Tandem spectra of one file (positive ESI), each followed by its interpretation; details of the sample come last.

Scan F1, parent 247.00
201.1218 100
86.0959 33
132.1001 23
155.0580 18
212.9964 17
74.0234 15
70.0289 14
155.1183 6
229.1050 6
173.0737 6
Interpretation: Reads as inorganic or metal-containing ion. A better scan would help confirm this. Retention time: 3.6 min.

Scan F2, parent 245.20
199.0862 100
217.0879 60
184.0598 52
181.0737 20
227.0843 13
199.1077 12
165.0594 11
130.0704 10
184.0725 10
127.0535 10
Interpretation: Reads as inorganic or metal-containing ion. A better scan would help confirm this. Retention time: 3.6 min.

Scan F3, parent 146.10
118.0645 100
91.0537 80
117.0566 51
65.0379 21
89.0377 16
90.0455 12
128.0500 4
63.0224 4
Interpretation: Reads as inorganic or metal-containing ion. A better scan would help confirm this. The spectrum may be mixed. Retention time: 3.6 min.

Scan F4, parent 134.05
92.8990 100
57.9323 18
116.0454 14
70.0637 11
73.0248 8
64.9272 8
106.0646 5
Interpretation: Reads as inorganic or metal-containing ion. Retention time: 3.7 min.

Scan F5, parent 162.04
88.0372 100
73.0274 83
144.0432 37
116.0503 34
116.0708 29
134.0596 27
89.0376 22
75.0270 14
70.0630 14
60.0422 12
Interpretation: Formula: undetermined. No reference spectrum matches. Retention time: 3.6 min.

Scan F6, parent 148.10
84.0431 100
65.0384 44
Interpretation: Reads as inorganic or metal-containing ion. A better scan would help confirm this. Retention time: 3.7 min.

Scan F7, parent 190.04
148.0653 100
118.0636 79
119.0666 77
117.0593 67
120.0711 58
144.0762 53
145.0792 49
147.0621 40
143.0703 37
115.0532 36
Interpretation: Reads as inorganic or metal-containing ion. A better scan would help confirm this. Retention time: 3.6 min.

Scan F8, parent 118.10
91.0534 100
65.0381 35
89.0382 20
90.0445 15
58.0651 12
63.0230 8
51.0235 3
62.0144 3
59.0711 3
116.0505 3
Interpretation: Formula: undetermined. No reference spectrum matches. Retention time: 3.6 min.

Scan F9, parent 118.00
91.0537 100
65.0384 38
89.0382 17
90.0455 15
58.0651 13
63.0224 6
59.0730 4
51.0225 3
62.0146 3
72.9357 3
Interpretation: Reads as inorganic or metal-containing ion. A better scan would help confirm this. The spectrum may be mixed. Retention time: 3.6 min.

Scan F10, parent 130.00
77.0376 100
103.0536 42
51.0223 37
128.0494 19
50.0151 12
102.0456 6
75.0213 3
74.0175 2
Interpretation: Reads as inorganic or metal-containing ion. A better scan would help confirm this. Retention time: 3.6 min.

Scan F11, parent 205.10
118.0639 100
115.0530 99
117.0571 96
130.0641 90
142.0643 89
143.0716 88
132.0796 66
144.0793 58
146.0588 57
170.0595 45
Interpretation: Formula: undetermined. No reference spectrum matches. Retention time: 3.6 min.

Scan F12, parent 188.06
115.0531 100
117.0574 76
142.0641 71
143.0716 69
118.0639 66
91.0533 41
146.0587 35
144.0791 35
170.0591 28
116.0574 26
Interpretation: Reads as inorganic or metal-containing ion. A better scan would help confirm this. Retention time: 3.6 min.

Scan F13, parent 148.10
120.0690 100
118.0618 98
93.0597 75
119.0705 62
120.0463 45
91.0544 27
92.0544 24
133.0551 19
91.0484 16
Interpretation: Reads as inorganic or metal-containing ion. A better scan would help confirm this. Retention time: 3.6 min.

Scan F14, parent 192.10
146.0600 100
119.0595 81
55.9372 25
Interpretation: Reads as inorganic or metal-containing ion. A better scan would help confirm this. Retention time: 3.6 min.

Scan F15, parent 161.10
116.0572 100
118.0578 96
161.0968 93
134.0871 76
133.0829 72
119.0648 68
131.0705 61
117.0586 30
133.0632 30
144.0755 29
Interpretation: Reads as inorganic or metal-containing ion. A better scan would help confirm this. Retention time: 3.6 min.

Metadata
Species: Mus musculus
Mass spectrometer: ABI Sciex 5600 TripleTOF
Run details: treatment: none (chow diet); genotype: wild type; material: serum
Study: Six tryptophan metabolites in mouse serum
